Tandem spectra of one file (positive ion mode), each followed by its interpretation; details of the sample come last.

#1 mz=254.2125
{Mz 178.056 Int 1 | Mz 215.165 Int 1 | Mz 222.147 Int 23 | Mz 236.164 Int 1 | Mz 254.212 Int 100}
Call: Tentative composition C15H28NO2+. RT 2.8 min.

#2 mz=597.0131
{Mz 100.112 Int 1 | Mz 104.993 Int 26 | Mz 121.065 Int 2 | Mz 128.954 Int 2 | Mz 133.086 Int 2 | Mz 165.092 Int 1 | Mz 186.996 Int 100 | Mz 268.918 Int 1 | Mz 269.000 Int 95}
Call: Likely salt cluster ion: C14H21O14Na8+. (p = 0.94). RT 2.8 min.

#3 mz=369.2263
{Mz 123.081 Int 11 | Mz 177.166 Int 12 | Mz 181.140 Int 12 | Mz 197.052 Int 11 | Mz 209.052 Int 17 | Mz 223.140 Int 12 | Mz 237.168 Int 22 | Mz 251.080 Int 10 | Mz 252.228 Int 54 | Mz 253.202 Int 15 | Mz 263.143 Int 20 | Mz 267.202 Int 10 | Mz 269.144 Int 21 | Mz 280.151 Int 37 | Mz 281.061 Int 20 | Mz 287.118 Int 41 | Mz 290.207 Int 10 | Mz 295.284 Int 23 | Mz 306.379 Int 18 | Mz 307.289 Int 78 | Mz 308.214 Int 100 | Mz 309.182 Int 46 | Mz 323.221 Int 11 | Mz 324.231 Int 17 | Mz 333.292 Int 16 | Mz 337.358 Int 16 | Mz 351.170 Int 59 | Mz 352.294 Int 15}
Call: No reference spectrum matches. No formula scored well. Neutral losses: CH2O2 to 323.221. By mass alone: 123.081 C8H11O+. RT 2.9 min.

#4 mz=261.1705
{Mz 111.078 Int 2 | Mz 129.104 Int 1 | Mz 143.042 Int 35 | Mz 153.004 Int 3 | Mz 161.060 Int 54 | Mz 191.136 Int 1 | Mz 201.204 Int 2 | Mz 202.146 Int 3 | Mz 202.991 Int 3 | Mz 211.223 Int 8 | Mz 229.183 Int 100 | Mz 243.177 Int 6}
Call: The ion is C13H25O5+. A better scan would help confirm this. Much of the strong signal is not assigned to this ion. RT 3.1 min.

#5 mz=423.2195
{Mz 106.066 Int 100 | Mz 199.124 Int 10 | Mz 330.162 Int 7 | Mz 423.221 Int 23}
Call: Tentative composition C27H27N4O+. (p = 0.67). RT 3.2 min.
Assigned peaks: m/z 106.066 C7H8N+; m/z 199.124 C13H15N2+; m/z 330.162 C21H20N3O+; m/z 423.221 C27H27N4O+ precursor

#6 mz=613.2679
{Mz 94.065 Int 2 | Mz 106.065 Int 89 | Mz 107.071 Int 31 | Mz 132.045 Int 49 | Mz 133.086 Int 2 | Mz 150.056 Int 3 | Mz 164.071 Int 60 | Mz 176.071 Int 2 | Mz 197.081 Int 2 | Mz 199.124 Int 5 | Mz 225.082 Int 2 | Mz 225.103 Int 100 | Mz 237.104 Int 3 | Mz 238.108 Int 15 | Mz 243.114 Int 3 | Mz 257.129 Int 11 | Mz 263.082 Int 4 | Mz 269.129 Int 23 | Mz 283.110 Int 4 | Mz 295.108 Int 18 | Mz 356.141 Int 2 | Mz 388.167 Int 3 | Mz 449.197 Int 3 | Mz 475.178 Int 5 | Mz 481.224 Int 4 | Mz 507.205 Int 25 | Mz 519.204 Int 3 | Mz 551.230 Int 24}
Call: Tentative composition C34H37N4O7+. (p = 0.55). RT 3.2 min.
Chance of each structure for C34H36N4O7 [M+H]+: 0.19 CC(=O)n1cc(C2C=C(C(=O)NCc3ccc(C(=O)Nc4ccccc4N)cc3)OC(OCCOCCO)C2)c2ccccc21; 0.81 other
Assigned peaks: m/z 106.065 C7H8N+; m/z 132.045 C8H6NO+; m/z 164.071 C9H10NO2+; m/z 199.124 C13H15N2+; m/z 225.103 C14H13N2O+; m/z 238.108 C12H16NO4+; m/z 257.129 C15H17N2O2+; m/z 269.129 C16H17N2O2+; m/z 295.108 C17H15N2O3+; m/z 475.178 C28H27O7+; m/z 507.205 C30H27N4O4+; m/z 551.230 C32H31N4O5+

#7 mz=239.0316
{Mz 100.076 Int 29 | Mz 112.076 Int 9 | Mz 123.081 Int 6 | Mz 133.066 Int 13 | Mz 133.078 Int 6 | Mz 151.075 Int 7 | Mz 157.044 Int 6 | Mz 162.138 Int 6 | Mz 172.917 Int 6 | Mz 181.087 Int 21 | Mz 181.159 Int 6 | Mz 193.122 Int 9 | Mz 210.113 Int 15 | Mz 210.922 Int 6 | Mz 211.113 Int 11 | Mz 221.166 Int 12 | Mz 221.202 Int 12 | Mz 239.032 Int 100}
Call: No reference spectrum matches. No formula scored well. RT 3.2 min.

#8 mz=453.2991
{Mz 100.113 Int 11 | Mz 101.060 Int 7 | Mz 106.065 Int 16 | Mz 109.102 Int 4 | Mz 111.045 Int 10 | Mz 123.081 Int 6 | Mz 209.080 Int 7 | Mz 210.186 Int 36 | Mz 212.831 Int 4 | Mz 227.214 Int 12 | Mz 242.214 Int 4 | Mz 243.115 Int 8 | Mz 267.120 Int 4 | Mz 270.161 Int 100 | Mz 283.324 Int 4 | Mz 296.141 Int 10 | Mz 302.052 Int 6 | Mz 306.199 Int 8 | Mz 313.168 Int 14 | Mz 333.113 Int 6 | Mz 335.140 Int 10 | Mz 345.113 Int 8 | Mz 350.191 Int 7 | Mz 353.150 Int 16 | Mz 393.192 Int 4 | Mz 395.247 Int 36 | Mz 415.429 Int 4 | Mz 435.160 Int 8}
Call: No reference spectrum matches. No formula scored well. By mass alone: 123.081 C8H11O+, 111.045 C6H7O2+, 106.065 C7H8N+, 101.060 C5H9O2+, 100.113 C6H14N+. RT 3.3 min.

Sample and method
Sample origin: Homo sapiens
Instrument: LTQ Orbitrap Velos
Sample metadata: strain: HEK293T-ACE2; time: 24 h; material: cells; treatment: SARS-CoV-2 infection (USA-WA1/2020)
Study: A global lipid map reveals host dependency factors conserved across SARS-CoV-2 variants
